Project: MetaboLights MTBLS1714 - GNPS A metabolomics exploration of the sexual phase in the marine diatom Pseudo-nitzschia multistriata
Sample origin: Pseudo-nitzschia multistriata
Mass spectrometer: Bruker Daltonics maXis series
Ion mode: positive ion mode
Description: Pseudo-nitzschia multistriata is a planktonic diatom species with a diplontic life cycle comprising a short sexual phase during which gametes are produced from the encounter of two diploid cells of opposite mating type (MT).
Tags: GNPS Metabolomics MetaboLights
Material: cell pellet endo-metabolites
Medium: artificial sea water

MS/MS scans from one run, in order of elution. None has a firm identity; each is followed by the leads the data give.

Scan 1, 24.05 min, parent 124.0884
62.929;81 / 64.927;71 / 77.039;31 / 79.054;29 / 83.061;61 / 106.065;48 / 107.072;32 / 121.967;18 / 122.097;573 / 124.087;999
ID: By mass alone: 83.061 C4H7N2+, 79.054 C6H7+, 77.039 C6H5+.

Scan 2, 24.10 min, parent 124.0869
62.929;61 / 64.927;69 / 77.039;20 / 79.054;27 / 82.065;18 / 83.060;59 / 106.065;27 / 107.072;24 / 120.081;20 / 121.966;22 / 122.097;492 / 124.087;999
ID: Tentative composition C6H10N3+.

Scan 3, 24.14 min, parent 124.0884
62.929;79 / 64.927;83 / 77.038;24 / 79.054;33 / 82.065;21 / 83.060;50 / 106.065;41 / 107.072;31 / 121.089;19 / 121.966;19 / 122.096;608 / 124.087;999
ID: By mass alone: 83.060 C4H7N2+, 79.054 C6H7+.

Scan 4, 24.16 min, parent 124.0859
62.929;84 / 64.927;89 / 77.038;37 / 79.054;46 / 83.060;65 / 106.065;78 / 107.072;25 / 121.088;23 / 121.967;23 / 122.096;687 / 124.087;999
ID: By mass alone: 83.060 C4H7N2+, 79.054 C6H7+, 77.038 C6H5+.

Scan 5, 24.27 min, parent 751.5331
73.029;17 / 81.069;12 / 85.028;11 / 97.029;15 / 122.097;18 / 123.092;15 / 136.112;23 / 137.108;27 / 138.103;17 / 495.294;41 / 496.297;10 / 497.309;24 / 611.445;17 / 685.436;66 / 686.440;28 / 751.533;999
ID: By mass alone: 137.108 C8H13N2+, 136.112 C9H14N+, 123.092 C7H11N2+, 122.097 C8H12N+, 97.029 C5H5O2+, 85.028 C4H5O2+, 73.029 C3H5O2+.

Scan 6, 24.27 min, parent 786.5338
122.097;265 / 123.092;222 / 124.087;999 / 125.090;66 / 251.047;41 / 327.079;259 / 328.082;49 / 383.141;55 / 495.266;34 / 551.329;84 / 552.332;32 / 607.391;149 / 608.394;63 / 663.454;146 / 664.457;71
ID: By mass alone: 123.092 C7H11N2+, 122.097 C8H12N+.

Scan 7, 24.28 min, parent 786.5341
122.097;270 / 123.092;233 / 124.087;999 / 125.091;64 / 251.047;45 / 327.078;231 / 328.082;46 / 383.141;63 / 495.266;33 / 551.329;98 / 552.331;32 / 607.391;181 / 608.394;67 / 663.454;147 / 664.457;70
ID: By mass alone: 124.087 C6H10N3+, 123.092 C7H11N2+, 122.097 C8H12N+.

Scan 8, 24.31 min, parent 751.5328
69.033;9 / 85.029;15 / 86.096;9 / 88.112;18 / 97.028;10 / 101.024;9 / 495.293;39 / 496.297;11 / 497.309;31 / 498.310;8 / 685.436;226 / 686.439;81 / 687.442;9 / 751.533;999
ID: By mass alone: 88.112 C5H14N+, 85.029 C4H5O2+.

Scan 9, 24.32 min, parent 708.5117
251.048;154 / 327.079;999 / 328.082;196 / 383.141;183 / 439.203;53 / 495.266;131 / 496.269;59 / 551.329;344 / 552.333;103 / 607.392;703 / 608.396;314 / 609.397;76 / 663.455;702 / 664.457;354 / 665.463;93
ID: Candidate ion formulas, none certain: C37H76NO7P2+ (89% of fragment height). Precursor loses C2H7N to 663.455.

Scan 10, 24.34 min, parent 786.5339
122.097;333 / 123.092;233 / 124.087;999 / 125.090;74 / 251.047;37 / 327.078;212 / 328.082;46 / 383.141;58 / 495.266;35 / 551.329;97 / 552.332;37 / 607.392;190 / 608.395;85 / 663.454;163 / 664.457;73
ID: By mass alone: 124.087 C6H10N3+, 123.092 C7H11N2+, 122.097 C8H12N+.

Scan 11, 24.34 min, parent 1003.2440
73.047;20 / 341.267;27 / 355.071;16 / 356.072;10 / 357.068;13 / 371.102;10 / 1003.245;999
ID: Likely siloxane background ion. (p = 0.95)

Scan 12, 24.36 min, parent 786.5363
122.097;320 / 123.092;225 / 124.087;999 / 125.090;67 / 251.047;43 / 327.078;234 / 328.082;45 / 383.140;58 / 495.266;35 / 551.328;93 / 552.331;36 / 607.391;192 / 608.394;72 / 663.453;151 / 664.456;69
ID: By mass alone: 124.087 C6H10N3+, 123.092 C7H11N2+, 122.097 C8H12N+.

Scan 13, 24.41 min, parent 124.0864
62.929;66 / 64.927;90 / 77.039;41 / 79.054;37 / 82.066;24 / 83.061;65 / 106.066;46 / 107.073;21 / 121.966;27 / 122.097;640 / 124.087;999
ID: Tentative composition C6H10N3+. This spectrum alone may not be enough to confirm it.

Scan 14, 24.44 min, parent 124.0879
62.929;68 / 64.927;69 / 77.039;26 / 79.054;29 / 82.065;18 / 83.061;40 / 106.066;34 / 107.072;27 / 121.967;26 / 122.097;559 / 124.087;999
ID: Tentative composition C6H10N3+.

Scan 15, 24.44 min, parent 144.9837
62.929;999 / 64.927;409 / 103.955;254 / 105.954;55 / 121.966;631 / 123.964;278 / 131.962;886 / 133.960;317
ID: Likely inorganic or metal-containing ion. (p = 0.80)
